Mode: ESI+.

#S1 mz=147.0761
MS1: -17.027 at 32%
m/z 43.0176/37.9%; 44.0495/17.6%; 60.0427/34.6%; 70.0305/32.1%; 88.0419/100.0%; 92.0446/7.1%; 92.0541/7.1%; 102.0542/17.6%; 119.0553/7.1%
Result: The ion is C5H11N2O3+. A better scan would help confirm this. Much of the strong signal is not assigned to this ion. RT = 82 s

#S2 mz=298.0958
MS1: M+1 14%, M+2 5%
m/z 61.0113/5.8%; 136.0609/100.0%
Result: Likely 5'-methylthioadenosine, CSCC1OC(n2cnc3c(N)ncnc32)C(O)C1O (C11H15N5O3S, [M+H]+). Class: 5'-deoxyribonucleosides. Confidence 0.79. RT = 82 s.
Structure candidates for C11H15N5O3S [M+H]+, most likely first: 0.79 5'-methylthioadenosine, CSCC1OC(n2cnc3c(N)ncnc32)C(O)C1O | 0.21 none of these
Peak formulas, by exact mass: 136.0609 C5H6N5+ protonated adenine | 61.0113 C2H5S+

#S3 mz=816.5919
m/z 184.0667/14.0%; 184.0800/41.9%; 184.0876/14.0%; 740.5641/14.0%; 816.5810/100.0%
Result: Ion formula probably C46H84NNaO7P+. Another ion of the same compound would help confirm this. RT = 82 s

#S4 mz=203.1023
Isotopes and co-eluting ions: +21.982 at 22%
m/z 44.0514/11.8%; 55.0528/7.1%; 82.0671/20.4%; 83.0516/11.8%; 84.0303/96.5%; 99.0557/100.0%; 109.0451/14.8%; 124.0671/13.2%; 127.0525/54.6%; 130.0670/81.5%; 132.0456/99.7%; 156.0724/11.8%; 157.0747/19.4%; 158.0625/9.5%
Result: Ion formula probably C8H15N2O4+. The call may need more than this one scan. Confidence 0.56. RT = 83 s.
Peak formulas, by exact mass: 132.0456 C8H6NO+ (H9NO3 lost) | 99.0557 C4H7N2O+ | 55.0528 C4H7+

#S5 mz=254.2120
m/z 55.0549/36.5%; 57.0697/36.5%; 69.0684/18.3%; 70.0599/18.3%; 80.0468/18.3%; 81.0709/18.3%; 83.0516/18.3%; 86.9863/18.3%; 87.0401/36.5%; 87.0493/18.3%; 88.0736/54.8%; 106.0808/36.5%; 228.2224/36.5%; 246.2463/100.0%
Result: Small ions: 81.0709 C6H9+, 69.0684 C5H9+, 57.0697 C4H9+, 55.0549 C4H7+. No confident formula. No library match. The spectrum may be mixed. RT = 83 s

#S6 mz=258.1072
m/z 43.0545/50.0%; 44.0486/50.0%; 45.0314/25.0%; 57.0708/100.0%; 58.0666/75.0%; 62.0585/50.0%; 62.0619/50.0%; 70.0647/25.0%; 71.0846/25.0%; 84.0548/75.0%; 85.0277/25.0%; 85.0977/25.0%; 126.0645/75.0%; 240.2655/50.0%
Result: Neutral losses: C5H8O4 to 126.0645. Small ions: 71.0846 C5H11+, 70.0647 C4H8N+, 62.0585 C2H8NO+, 57.0708 C4H9+, 44.0486 C2H6N+, 43.0545 C3H7+. No confident formula. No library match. The spectrum may be mixed. RT = 83 s

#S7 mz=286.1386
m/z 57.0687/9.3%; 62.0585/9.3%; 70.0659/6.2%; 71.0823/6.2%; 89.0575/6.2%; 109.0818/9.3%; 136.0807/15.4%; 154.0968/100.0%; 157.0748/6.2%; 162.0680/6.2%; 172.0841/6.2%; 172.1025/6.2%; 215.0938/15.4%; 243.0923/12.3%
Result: Ion formula probably C12H20N3O5+. The call may need more than this one scan. Confidence 0.73. RT = 83 s.
Peak formulas, by exact mass: 157.0748 C10H9N2+ | 154.0968 C7H12N3O+ | 70.0659 C4H8N+ | 62.0585 C2H8NO+ | 57.0687 C4H9+

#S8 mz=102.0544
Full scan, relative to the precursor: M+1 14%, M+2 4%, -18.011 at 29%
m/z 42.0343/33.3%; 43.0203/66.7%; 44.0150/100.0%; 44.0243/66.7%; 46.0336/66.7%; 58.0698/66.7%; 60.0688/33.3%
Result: Ion formula probably C4H8NO2+. A better scan would help confirm this. Much of the strong signal is not assigned to this ion. RT = 85 s

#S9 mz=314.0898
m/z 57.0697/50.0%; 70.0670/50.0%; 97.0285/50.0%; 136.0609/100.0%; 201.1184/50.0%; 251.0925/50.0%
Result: [M+H]+ of C11H15N5O4S; a weak lead is 5'-Deoxy-5'-(methylsulfinyl)adenosine, C[S+]([O-])CC1OC(n2cnc3c(N)ncnc32)C(O)C1O or something close to it. A better scan would help confirm this. Confidence 0.64. The spectrum may be mixed. RT = 85 s.
Peak formulas, by exact mass: 97.0285 C5H5O2+ | 57.0697 C4H9+

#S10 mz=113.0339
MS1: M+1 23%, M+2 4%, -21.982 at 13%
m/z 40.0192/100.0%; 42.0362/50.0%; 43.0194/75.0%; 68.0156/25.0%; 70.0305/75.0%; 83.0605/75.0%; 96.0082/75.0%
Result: Neutral losses: NH3 to 96.0082. Small ions: 96.0082 C4H2NO2+, 40.0192 C2H2N+. No confident formula. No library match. RT = 85 s

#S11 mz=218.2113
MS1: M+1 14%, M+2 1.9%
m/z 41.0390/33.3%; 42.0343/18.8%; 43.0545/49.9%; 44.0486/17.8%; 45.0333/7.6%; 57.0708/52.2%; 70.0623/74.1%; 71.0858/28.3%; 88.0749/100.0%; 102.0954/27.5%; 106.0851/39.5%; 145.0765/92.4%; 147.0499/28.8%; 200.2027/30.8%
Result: Small ions: 106.0851 C4H12NO2+, 88.0749 C4H10NO+, 71.0858 C5H11+, 57.0708 C4H9+, 45.0333 C2H5O+, 44.0486 C2H6N+, 43.0545 C3H7+. No confident formula. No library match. RT = 85 s

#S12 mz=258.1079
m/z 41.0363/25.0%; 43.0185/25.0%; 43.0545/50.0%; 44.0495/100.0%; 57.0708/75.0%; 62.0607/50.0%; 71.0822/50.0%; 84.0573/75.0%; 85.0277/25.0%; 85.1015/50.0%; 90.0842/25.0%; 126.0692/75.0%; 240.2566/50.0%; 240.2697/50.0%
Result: Small ions: 62.0607 C2H8NO+, 57.0708 C4H9+, 44.0495 C2H6N+, 43.0545 C3H7+, 43.0185 C2H3O+. No confident formula. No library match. The spectrum may be mixed. RT = 85 s

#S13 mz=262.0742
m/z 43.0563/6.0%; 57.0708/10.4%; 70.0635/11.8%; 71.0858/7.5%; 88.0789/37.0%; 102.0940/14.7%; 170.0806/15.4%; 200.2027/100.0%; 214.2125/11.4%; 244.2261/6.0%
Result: Small ions: 71.0858 C5H11+, 57.0708 C4H9+. No confident formula. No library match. The spectrum may be mixed. RT = 85 s

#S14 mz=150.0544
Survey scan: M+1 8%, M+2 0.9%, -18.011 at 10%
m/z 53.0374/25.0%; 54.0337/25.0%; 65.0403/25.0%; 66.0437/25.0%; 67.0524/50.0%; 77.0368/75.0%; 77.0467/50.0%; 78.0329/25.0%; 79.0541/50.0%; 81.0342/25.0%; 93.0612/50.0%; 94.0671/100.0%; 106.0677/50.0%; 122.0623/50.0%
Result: The ion is C8H8NO2+. Much of the strong signal is not assigned to this ion. RT = 86 s

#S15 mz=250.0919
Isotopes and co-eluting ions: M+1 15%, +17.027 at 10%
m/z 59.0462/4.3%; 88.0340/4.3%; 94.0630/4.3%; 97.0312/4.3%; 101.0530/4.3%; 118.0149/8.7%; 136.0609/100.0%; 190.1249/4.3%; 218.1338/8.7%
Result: C10H12N5O3+; most likely C10H11N5O3 as [M+H]+. No structure assigned. A better scan would help confirm this. Confidence 0.79. RT = 86 s.
Structure candidates for C10H11N5O3 [M+H]+, most likely first: 0.09 Nc1ncnc2c1ncn2C1OC(CO)C=C1O | 0.05 Nc1ncnc2c1ncn2C1C=C(O)C(CO)O1 (in silico) | 0.03 Nc1ncnc2c1ncn2C1OC(CO)C2OC21 | 0.83 none of these
Peak formulas, by exact mass: 136.0609 C5H6N5+

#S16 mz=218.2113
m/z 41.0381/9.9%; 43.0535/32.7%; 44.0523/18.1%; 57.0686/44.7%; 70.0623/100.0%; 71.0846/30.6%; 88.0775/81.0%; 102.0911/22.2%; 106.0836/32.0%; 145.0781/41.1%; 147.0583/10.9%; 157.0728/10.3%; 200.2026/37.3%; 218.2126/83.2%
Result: The ion is C12H28NO2+. A better scan would help confirm this. Much of the strong signal is not assigned to this ion. RT = 87 s

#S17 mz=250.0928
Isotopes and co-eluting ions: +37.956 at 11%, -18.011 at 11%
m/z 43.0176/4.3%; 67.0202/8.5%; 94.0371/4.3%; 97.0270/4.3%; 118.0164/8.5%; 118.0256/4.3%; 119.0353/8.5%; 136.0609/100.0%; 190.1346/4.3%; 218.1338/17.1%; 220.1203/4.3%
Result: C10H12N5O3+; most likely C10H11N5O3 as [M+H]+. No structure assigned. Confidence 0.80. RT = 87 s.
Structure candidates for C10H11N5O3 [M+H]+, most likely first: 0.12 Nc1ncnc2c1ncn2C1C=C(O)C(CO)O1 (in silico) | 0.08 Nc1ncnc2c1ncn2C1OC(CO)C=C1O | 0.04 Nc1ncnc2c1ncn2C1OC(CO)C2OC21 | 0.76 none of these
Peak formulas, by exact mass: 136.0609 C5H6N5+ | 119.0353 C5H3N4+ | 43.0176 C2H3O+

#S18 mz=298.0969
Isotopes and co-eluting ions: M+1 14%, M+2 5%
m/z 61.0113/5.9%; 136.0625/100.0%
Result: Likely 5'-methylthioadenosine, CSCC1OC(n2cnc3c(N)ncnc32)C(O)C1O (C11H15N5O3S, [M+H]+). Class: 5'-deoxyribonucleosides. Confidence 0.79. RT = 87 s.
Structure candidates for C11H15N5O3S [M+H]+, most likely first: 0.79 5'-methylthioadenosine, CSCC1OC(n2cnc3c(N)ncnc32)C(O)C1O | 0.21 none of these
Peak formulas, by exact mass: 136.0625 C5H6N5+ protonated adenine | 61.0113 C2H5S+

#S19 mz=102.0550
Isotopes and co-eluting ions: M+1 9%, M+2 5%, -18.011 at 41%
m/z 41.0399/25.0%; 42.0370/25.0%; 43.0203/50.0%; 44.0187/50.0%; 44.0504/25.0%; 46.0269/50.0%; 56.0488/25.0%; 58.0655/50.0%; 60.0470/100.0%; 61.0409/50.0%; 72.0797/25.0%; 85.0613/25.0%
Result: Ion formula probably C4H8NO2+. Much of the strong signal is not assigned to this ion. RT = 88 s

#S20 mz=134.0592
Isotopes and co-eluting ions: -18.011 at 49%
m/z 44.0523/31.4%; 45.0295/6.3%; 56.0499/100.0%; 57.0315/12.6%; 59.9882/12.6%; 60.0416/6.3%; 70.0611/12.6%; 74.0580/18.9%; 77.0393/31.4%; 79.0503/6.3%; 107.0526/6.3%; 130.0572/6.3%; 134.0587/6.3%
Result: The ion is C8H8NO+. A better scan would help confirm this. RT = 88 s

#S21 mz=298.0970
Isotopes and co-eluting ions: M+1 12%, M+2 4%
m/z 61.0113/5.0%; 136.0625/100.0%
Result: Likely 5'-methylthioadenosine, CSCC1OC(n2cnc3c(N)ncnc32)C(O)C1O (C11H15N5O3S, [M+H]+). Class: 5'-deoxyribonucleosides. Confidence 0.79. RT = 88 s.
Structure candidates for C11H15N5O3S [M+H]+, most likely first: 0.79 5'-methylthioadenosine, CSCC1OC(n2cnc3c(N)ncnc32)C(O)C1O | 0.21 none of these
Peak formulas, by exact mass: 136.0625 C5H6N5+ protonated adenine | 61.0113 C2H5S+

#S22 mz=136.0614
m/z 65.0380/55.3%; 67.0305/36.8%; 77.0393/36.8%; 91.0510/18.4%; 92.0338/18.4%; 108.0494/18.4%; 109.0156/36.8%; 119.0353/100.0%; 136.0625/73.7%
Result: The ion is C5H6N5+. RT = 89 s

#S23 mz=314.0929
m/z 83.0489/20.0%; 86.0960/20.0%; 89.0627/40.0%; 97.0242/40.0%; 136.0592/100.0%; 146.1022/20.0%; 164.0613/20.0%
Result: [M+H]+ of C11H15N5O4S; best candidate, uncertain: 5'-Deoxy-5'-(methylsulfinyl)adenosine, C[S+]([O-])CC1OC(n2cnc3c(N)ncnc32)C(O)C1O. Class: 5'-deoxyribonucleosides. Confidence 0.67. The spectrum may be mixed. RT = 89 s.
Structure candidates for C11H15N5O4S [M+H]+, most likely first: 0.67 5'-Deoxy-5'-(methylsulfinyl)adenosine, C[S+]([O-])CC1OC(n2cnc3c(N)ncnc32)C(O)C1O | 0.33 none of these
Peak formulas, by exact mass: 86.0960 C5H12N+ | 83.0489 C5H7O+

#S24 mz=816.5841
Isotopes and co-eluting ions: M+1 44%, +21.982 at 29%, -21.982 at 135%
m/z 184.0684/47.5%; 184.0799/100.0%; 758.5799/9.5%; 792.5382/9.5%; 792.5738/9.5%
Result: Ion formula probably C46H84NNaO7P+. Another ion of the same compound would help confirm this. RT = 90 s

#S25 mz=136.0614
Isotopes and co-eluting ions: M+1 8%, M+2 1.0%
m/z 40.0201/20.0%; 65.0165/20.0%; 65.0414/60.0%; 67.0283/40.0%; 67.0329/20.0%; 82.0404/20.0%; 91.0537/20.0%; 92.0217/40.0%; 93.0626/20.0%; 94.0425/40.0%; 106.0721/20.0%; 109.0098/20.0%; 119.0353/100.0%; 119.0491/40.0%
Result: Neutral losses: NH3 to 119.0353. Small ions: 67.0283 C3H3N2+. No confident formula. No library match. RT = 90 s

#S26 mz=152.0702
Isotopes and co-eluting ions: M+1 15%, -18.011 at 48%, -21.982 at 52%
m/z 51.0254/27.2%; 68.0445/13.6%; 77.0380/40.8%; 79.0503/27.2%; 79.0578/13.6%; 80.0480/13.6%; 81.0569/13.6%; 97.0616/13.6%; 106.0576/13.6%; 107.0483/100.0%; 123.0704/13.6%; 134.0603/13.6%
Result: C8H10NO2+; most likely C8H9NO2 as [M+H]+. No structure assigned. Confidence 0.89. RT = 90 s.
Structure candidates for C8H9NO2 [M+H]+, most likely first: 0.21 4-Hydroxyphenylacetamide, NC(=O)Cc1ccc(O)cc1 | 0.79 none of these
Peak formulas, by exact mass: 134.0603 C8H8NO+ (H2O lost) | 107.0483 C7H7O+ (CH3NO lost) | 80.0480 C5H6N+ (C3H4O2 lost) | 77.0380 C6H5+ (C2H5NO2 lost)

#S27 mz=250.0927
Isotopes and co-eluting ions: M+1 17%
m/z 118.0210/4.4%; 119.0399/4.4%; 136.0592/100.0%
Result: C10H12N5O3+; most likely C10H11N5O3 as [M+H]+. No structure assigned. A better scan would help confirm this. Confidence 0.79. RT = 90 s.
Structure candidates for C10H11N5O3 [M+H]+, most likely first: 0.09 Nc1ncnc2c1ncn2C1OC(CO)C=C1O | 0.05 Nc1ncnc2c1ncn2C1C=C(O)C(CO)O1 (in silico) | 0.03 Nc1ncnc2c1ncn2C1OC(CO)C2OC21 | 0.83 none of these

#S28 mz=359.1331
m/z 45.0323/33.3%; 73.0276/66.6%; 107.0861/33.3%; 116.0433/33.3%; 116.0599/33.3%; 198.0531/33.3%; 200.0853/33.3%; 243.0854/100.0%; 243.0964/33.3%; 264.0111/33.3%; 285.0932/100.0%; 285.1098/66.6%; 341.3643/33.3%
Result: C17H19N4O5+; most likely C17H18N4O5 as [M+H]+. No structure assigned. A better scan would help confirm this. Confidence 0.71. The spectrum may be mixed. RT = 90 s.
Structure candidates, most likely first: 0.12 CC(=O)C(O)C(O)Cn1c2nc(=O)[nH]c(=O)c-2nc2cc(C)c(C)cc21 as [M+H]+ | 0.11 Cc1cc2nc3c(=O)[nH]c(=O)nc-3n(CC3OCC(O)C3O)c2cc1C as [M+H]+ | 0.04 Riboflavin, Cc1cc2nc3c(=O)[nH]c(=O)nc-3n(CC(O)C(O)C(O)CO)c2cc1C as [M+H-H2O]+ | 0.03 Cc1cc2nc3c(=O)[nH]c(=O)nc-3n(CC(O)C3COCO3)c2cc1C as [M+H]+ | 0.70 none of these
Peak formulas, by exact mass: 243.0964 C10H15N2O5+ | 107.0861 C8H11+ | 73.0276 C3H5O2+

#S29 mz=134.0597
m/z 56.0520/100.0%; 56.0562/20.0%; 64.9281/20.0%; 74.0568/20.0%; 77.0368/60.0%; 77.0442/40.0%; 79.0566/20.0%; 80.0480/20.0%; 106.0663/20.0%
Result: Ion formula probably C8H8NO+. May be an in-source fragment. Much of the strong signal is not assigned to this ion. RT = 91 s

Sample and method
Species: Homo sapiens
Mass spectrometer: ABI Sciex 6600 TripleTOF
Study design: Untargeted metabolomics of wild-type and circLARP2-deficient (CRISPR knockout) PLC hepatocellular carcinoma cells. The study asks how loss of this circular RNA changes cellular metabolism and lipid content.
Material: Cultured cells
Strain: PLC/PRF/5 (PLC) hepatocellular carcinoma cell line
Genotype: circLARP2 knockout
This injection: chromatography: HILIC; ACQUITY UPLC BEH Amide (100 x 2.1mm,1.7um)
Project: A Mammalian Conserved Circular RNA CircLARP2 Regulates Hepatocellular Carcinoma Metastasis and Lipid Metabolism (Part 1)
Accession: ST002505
